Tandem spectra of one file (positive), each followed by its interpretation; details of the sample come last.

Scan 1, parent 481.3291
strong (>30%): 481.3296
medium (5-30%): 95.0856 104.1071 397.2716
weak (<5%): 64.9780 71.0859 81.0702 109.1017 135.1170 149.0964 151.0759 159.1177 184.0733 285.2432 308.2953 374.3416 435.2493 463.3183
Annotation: Tentative composition C29H46NaO4+. This ion alone may not settle the call. Eluted at 5.0 min.
Peak formulas, by exact mass: 71.0859 = C5H11+ | 81.0702 = C6H9+ | 95.0856 = C7H11+ | 109.1017 = C8H13+ | 135.1170 = C10H15+ | 149.0964 = C10H13O+ | 151.0759 = C9H11O2+ | 159.1177 = C12H15+ | 184.0733 = C9H12O4+• | 285.2432 = C17H33O3+ loss of C12H13NaO | 397.2716 = C24H38NaO3+ loss of C5H8O | 463.3183 = C29H44NaO3+ loss of H2O | 481.3296 = precursor

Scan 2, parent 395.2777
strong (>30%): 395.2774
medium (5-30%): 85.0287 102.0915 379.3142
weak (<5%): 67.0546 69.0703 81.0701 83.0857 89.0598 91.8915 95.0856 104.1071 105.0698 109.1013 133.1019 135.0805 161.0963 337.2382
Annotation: Tentative composition C21H40NaO5+. This ion alone may not settle the call. Eluted at 5.1 min.
Peak formulas, by exact mass: 67.0546 = C5H7+ | 69.0703 = C5H9+ | 81.0701 = C6H9+ | 83.0857 = C6H11+ | 85.0287 = C4H5O2+ | 95.0856 = C7H11+ | 105.0698 = C8H9+ | 109.1013 = C8H13+ | 133.1019 = C10H13+ | 135.0805 = C9H11O+ | 161.0963 = C11H13O+ | 395.2774 = precursor

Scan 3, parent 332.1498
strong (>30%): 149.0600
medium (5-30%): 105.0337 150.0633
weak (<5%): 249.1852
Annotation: Likely Diethylene glycol dibenzoate, O=C(OCCOCCOC(=O)c1ccccc1)c1ccccc1 or a close isomer (C18H18O5, [M+NH4]+). Likely class: Benzene and substituted derivatives. Eluted at 5.1 min.
Structure candidates for C18H18O5 [M+NH4]+, most likely first: 0.48 Diethylene glycol dibenzoate, O=C(OCCOCCOC(=O)c1ccccc1)c1ccccc1 | 0.52 something else
Peak formulas, by exact mass: 105.0337 = C7H5O+ | 149.0600 = C9H9O2+ loss of C9H13NO3

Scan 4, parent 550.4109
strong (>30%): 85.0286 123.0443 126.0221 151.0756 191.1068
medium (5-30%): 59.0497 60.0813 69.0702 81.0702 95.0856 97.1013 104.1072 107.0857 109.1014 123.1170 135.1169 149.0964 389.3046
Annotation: Ion C32H56NO6+, likely [M+H]+ of C32H55NO6; structure open. A better scan would help confirm this. Eluted at 5.1 min.
Structure candidates for C32H55NO6 [M+H]+, most likely first: 0.18 C[N+](C)(C)CC(CC(=O)[O-])OC(=O)CCCCCCCCCCCCCCCCCCc1cc(O)cc(O)c1 (in silico) | 0.82 something else
Peak formulas, by exact mass: 59.0497 = C3H7O+ | 60.0813 = C3H10N+ | 69.0702 = C5H9+ | 81.0702 = C6H9+ | 85.0286 = C4H5O2+ | 95.0856 = C7H11+ | 97.1013 = C7H13+ | 104.1072 = C5H14NO+ | 107.0857 = C8H11+ | 109.1014 = C8H13+ | 123.0443 = C7H7O2+ | 123.1170 = C9H15+ | 135.1169 = C10H15+ | 149.0964 = C10H13O+ | 151.0756 = C9H11O2+ | 191.1068 = C12H15O2+ | 389.3046 = C25H41O3+ loss of C7H15NO3

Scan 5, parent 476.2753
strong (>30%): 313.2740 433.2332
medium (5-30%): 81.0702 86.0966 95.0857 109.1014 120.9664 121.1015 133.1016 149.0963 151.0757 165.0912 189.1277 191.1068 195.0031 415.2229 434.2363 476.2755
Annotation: Likely the lipid LPE 16:0 (C21H44NO7P, [M+Na]+). Eluted at 5.1 min.
Peak formulas, by exact mass: 81.0702 = C6H9+ | 86.0966 = C5H12N+ | 95.0857 = C7H11+ | 109.1014 = C8H13+ | 121.1015 = C9H13+ | 133.1016 = C10H13+ | 149.0963 = C10H13O+ | 151.0757 = C9H11O2+ | 165.0912 = C10H13O2+ | 189.1277 = C13H17O+ | 191.1068 = C12H15O2+ | 195.0031 = C3H9NaO6P+ | 313.2740 = C19H37O3+ loss of C2H7NNaO4P | 415.2229 = C19H37NaO6P+ loss of C2H7NO | 433.2332 = C19H39NaO7P+ loss of C2H5N | 476.2755 = precursor

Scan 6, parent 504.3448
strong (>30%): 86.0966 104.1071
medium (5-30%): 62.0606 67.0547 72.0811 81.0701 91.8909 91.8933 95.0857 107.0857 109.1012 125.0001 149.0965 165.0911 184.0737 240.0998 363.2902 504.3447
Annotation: Tentatively the lipid LPC O-16:0 (C24H52NO6P, [M+Na]+). A better scan would help confirm this. Eluted at 5.1 min.
Peak formulas, by exact mass: 62.0606 = C2H8NO+ | 67.0547 = C5H7+ | 72.0811 = C4H10N+ | 81.0701 = C6H9+ | 86.0966 = C5H12N+ | 95.0857 = C7H11+ | 104.1071 = C5H14NO+ | 107.0857 = C8H11+ | 109.1012 = C8H13+ | 149.0965 = C10H13O+ | 165.0911 = C10H13O2+ | 363.2902 = C23H39O3+ loss of CH13NNaO3P | 504.3447 = precursor

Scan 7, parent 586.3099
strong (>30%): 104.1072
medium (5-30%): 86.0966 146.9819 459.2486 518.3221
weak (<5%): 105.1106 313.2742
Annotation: By mass alone: 104.1072 C5H14NO+, 86.0966 C5H12N+. Commonly read as 104.1072 (choline), though other structures fit. Eluted at 5.1 min.

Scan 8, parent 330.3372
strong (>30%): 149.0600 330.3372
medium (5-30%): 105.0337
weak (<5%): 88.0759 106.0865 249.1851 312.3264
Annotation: Ion C20H44NO2+, likely [M+NH4]+ of C20H40O2; structure open. Eluted at 5.1 min.

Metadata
Organism or sample type: Mus musculus
MS platform: Q Exactive
Study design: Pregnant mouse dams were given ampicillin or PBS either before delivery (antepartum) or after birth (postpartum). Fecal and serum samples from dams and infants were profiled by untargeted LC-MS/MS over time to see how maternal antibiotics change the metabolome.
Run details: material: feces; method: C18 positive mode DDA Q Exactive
Dataset: Maternal Infant Mouse Antibiotics
